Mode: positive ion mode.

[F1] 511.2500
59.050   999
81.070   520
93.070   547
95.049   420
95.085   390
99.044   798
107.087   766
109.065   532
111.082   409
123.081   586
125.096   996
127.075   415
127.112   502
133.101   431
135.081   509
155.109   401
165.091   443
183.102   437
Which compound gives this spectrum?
Likely formula C24H40O10 ([M+Na]+, ion C24H40NaO10+). (p = 0.76). Observed at 244 s.
Annotated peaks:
- 59.050 = C3H7O+
- 81.070 = C6H9+
- 93.070 = C7H9+
- 95.049 = C6H7O+
- 95.085 = C7H11+
- 99.044 = C5H7O2+
- 107.087 = C8H11+
- 109.065 = C7H9O+
- 127.075 = C7H11O2+
- 127.112 = C8H15O+
- 133.101 = C10H13+
- 135.081 = C9H11O+
- 165.091 = C10H13O2+
- 183.102 = C10H15O3+

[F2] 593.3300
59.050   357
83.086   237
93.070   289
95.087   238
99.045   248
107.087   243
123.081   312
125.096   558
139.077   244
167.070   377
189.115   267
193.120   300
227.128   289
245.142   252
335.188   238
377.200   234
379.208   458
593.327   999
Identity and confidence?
Fragments with one fitting formula: 107.087 C8H11+, 99.045 C5H7O2+, 95.087 C7H11+, 93.070 C7H9+, 83.086 C6H11+, 59.050 C3H7O+. Observed at 245 s.

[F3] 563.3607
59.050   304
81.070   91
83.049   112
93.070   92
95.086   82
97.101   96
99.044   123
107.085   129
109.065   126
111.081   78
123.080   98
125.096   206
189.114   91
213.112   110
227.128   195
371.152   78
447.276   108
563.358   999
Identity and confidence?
Fragments with one fitting formula: 111.081 C7H11O+, 107.085 C8H11+, 97.101 C7H13+, 95.086 C7H11+, 93.070 C7H9+, 81.070 C6H9+, 59.050 C3H7O+. Observed at 249 s.

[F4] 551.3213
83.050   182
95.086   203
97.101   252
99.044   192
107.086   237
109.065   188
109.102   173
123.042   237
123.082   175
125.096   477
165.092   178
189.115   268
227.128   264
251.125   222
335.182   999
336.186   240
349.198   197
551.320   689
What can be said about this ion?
Fragments with one fitting formula: 109.102 C8H13+, 107.086 C8H11+, 97.101 C7H13+, 95.086 C7H11+, 83.050 C5H7O+. Observed at 252 s.

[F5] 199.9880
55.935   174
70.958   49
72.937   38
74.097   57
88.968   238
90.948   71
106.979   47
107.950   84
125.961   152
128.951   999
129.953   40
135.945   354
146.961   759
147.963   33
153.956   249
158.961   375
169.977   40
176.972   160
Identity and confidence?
Likely inorganic or metal-containing ion. (p = 0.80). Observed at 252 s.

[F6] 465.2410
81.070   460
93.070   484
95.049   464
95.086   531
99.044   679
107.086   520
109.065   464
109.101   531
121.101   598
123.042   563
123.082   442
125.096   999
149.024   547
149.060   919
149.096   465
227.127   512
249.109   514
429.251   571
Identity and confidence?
Fragments with one fitting formula: 109.101 C8H13+, 107.086 C8H11+, 95.086 C7H11+, 93.070 C7H9+, 81.070 C6H9+. Observed at 253 s.

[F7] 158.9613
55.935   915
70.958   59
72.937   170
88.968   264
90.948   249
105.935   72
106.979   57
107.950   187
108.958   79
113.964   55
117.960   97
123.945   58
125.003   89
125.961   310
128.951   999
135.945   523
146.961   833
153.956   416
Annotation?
Likely inorganic or metal-containing ion. (p = 0.80). Observed at 255 s.

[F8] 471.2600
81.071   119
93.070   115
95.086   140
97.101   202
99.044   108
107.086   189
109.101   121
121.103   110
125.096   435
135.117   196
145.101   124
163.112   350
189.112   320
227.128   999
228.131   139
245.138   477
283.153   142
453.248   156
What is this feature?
Likely formula C24H38O9 ([M+H]+, ion C24H39O9+). (p = 0.83). Observed at 256 s.
Annotated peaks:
- 81.071 = C6H9+
- 93.070 = C7H9+
- 95.086 = C7H11+
- 97.101 = C7H13+
- 99.044 = C5H7O2+
- 107.086 = C8H11+
- 109.101 = C8H13+
- 135.117 = C10H15+
- 145.101 = C11H13+
- 163.112 = C11H15O+
- 189.112 = C9H17O4+
- 227.128 = C12H19O4+
- 245.138 = C12H21O5+
- 283.153 = C15H23O5+ loss of C9H16O4
- 453.248 = C24H37O8+ loss of H2O

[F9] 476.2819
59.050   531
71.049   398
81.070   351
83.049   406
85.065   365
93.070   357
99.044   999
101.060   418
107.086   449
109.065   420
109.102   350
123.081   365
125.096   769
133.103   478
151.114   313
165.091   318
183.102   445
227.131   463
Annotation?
Best ion formula, uncertain: C23H42NO9+. (p = 0.78). Observed at 256 s.
Annotated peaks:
- 59.050 = C3H7O+
- 71.049 = C4H7O+
- 81.070 = C6H9+
- 83.049 = C5H7O+
- 85.065 = C5H9O+
- 93.070 = C7H9+
- 99.044 = C5H7O2+
- 101.060 = C5H9O2+
- 107.086 = C8H11+
- 109.065 = C7H9O+
- 109.102 = C8H13+
- 165.091 = C10H13O2+
- 183.102 = C10H15O3+
- 227.131 = C15H17NO+•

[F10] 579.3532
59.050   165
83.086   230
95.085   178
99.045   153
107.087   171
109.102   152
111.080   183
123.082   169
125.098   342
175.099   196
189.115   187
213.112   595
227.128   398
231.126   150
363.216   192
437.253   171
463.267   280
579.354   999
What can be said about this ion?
Best ion formula, uncertain: C32H51O9+. This scan alone may not settle the call. (p = 0.69). Observed at 257 s.
Annotated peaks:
- 59.050 = C3H7O+
- 83.086 = C6H11+
- 95.085 = C7H11+
- 99.045 = C5H7O2+
- 107.087 = C8H11+
- 109.102 = C8H13+
- 111.080 = C7H11O+
- 213.112 = C11H17O4+
- 227.128 = C12H19O4+
- 363.216 = C21H31O5+
- 437.253 = C24H37O7+ loss of C8H14O2
- 463.267 = C26H39O7+ loss of C6H12O2
- 579.354 = C32H51O9+ (precursor)

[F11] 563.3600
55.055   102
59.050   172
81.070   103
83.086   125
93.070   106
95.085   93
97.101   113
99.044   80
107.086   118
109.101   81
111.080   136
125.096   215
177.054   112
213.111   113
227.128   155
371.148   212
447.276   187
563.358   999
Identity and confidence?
Fragments with one fitting formula: 109.101 C8H13+, 107.086 C8H11+, 97.101 C7H13+, 95.085 C7H11+, 93.070 C7H9+, 83.086 C6H11+, 81.070 C6H9+, 59.050 C3H7O+, 55.055 C4H7+. Observed at 260 s.

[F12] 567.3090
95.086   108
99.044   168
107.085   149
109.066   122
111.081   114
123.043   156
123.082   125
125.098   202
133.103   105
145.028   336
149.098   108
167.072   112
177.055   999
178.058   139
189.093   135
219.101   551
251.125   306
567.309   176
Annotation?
Fragments with one fitting formula: 111.081 C7H11O+, 107.085 C8H11+, 95.086 C7H11+. Observed at 260 s.

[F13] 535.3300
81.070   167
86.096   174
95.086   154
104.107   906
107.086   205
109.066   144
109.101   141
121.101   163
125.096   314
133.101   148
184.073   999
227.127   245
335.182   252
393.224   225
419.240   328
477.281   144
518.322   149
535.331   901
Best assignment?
Fragments with one fitting formula: 133.101 C10H13+, 109.101 C8H13+, 107.086 C8H11+, 104.107 C5H14NO+, 95.086 C7H11+, 86.096 C5H12N+, 81.070 C6H9+. Possible markers: 104.107 (choline). Observed at 260 s.

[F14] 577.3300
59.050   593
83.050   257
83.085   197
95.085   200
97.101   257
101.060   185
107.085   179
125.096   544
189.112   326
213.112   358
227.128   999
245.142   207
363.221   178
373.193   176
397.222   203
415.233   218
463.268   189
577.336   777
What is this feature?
Fragments with one fitting formula: 107.085 C8H11+, 97.101 C7H13+, 95.085 C7H11+, 83.085 C6H11+, 83.050 C5H7O+, 59.050 C3H7O+. Observed at 261 s.

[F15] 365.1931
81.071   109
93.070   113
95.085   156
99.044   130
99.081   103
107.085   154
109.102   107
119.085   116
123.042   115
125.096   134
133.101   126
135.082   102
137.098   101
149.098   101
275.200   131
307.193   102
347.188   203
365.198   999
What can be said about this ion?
Fragments with one fitting formula: 133.101 C10H13+, 119.085 C9H11+, 107.085 C8H11+, 99.081 C6H11O+, 95.085 C7H11+, 93.070 C7H9+, 81.071 C6H9+. Observed at 261 s.

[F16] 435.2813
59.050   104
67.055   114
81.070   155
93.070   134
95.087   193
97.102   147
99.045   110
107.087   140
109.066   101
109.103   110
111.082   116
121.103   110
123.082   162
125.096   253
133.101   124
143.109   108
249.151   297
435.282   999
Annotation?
Fragments with one fitting formula: 133.101 C10H13+, 99.045 C5H7O2+, 97.102 C7H13+, 95.087 C7H11+, 93.070 C7H9+, 81.070 C6H9+, 67.055 C5H7+, 59.050 C3H7O+. Observed at 261 s.

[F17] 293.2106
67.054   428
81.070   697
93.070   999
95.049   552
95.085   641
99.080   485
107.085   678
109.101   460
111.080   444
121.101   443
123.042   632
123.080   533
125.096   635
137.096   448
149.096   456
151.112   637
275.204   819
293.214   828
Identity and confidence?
Fragments with one fitting formula: 109.101 C8H13+, 107.085 C8H11+, 95.085 C7H11+, 93.070 C7H9+, 81.070 C6H9+, 67.054 C5H7+. Observed at 262 s.

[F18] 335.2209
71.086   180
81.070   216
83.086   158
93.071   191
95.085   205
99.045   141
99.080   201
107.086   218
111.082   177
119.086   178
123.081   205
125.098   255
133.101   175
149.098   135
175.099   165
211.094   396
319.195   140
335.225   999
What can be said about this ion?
Fragments with one fitting formula: 133.101 C10H13+, 119.086 C9H11+, 107.086 C8H11+, 99.045 C5H7O2+, 95.085 C7H11+, 93.071 C7H9+, 83.086 C6H11+, 81.070 C6H9+, 71.086 C5H11+. Observed at 263 s.

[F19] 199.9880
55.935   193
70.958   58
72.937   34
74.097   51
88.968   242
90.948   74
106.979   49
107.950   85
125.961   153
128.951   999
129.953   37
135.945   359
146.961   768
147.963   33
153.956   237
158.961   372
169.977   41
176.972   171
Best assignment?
Likely inorganic or metal-containing ion. (p = 0.80). Observed at 263 s.

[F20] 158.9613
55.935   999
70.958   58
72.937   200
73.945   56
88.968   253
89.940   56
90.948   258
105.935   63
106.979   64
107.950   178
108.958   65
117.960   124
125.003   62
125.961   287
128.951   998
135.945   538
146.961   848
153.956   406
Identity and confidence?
Likely inorganic or metal-containing ion. (p = 0.80). Observed at 268 s.

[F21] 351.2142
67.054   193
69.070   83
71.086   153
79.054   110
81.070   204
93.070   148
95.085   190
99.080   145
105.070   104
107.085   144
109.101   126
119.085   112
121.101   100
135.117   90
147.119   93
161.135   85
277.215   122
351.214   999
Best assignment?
Best ion formula, uncertain: C18H32NaO5+. (p = 0.72). Observed at 268 s.
Annotated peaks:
- 67.054 = C5H7+
- 69.070 = C5H9+
- 71.086 = C5H11+
- 79.054 = C6H7+
- 81.070 = C6H9+
- 93.070 = C7H9+
- 95.085 = C7H11+
- 99.080 = C6H11O+
- 105.070 = C8H9+
- 107.085 = C8H11+
- 109.101 = C8H13+
- 119.085 = C9H11+
- 135.117 = C10H15+
- 351.214 = C18H32NaO5+ (precursor)

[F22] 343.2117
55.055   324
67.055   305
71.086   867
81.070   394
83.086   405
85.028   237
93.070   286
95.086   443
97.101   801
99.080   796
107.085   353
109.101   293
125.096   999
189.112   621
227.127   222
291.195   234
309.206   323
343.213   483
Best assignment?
Best ion formula, uncertain: C18H31O6+. This scan alone may not settle the call. (p = 0.81). Observed at 269 s.
Annotated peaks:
- 55.055 = C4H7+
- 67.055 = C5H7+
- 71.086 = C5H11+
- 81.070 = C6H9+
- 83.086 = C6H11+
- 85.028 = C4H5O2+
- 93.070 = C7H9+
- 95.086 = C7H11+
- 97.101 = C7H13+
- 99.080 = C6H11O+
- 107.085 = C8H11+
- 109.101 = C8H13+
- 189.112 = C9H17O4+ loss of C9H14O2
- 227.127 = C12H19O4+ loss of C6H12O2
- 343.213 = C18H31O6+ (precursor)

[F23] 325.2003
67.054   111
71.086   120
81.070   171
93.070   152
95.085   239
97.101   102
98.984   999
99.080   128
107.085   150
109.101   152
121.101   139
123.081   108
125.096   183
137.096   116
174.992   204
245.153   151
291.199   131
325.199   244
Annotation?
Best ion formula, uncertain: C18H29O5+. This scan alone may not settle the call. (p = 0.88). Observed at 270 s.
Annotated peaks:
- 67.054 = C5H7+
- 71.086 = C5H11+
- 81.070 = C6H9+
- 93.070 = C7H9+
- 95.085 = C7H11+
- 97.101 = C7H13+
- 99.080 = C6H11O+
- 107.085 = C8H11+
- 109.101 = C8H13+
- 137.096 = C9H13O+ loss of C9H16O4
- 245.153 = C16H21O2+ loss of C2H8O3
- 325.199 = C18H29O5+ (precursor)

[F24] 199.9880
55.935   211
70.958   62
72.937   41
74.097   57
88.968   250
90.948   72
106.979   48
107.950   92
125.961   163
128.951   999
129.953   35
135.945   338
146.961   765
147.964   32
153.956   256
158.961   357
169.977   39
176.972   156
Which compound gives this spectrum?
Likely inorganic or metal-containing ion. (p = 0.80). Observed at 273 s.

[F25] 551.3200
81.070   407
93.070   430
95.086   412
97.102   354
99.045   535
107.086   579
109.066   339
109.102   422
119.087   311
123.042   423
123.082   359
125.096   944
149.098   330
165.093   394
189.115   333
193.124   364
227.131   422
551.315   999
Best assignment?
Fragments with one fitting formula: 109.066 C7H9O+, 107.086 C8H11+, 99.045 C5H7O2+, 97.102 C7H13+, 95.086 C7H11+, 93.070 C7H9+, 81.070 C6H9+. Observed at 274 s.

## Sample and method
Sample origin: Homo sapiens
Acquired on: Q Exactive
Preparation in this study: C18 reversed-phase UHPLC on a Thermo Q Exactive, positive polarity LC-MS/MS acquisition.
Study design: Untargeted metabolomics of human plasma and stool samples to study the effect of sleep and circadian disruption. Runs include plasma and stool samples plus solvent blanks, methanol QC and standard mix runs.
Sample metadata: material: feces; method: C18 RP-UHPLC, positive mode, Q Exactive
Title: ONR HumanStudy
Keywords: Sleep
